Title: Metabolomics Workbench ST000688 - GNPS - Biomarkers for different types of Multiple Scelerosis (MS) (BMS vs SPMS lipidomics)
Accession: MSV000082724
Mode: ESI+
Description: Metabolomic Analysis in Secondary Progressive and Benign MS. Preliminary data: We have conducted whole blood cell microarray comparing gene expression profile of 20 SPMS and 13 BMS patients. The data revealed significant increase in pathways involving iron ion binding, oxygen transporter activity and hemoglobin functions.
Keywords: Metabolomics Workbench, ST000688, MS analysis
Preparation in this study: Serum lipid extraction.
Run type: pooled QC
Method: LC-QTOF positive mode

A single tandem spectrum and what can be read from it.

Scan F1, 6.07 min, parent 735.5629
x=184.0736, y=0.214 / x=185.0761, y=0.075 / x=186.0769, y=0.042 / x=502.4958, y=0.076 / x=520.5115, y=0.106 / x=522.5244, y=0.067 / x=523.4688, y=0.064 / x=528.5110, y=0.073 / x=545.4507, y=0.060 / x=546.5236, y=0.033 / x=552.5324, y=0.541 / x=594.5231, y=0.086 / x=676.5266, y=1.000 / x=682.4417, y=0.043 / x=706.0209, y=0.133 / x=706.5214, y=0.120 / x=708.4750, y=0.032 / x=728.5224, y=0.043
Ranked ion formulas (unconfirmed): C39H80N2O8P+ (score 0.09, explains 82%).
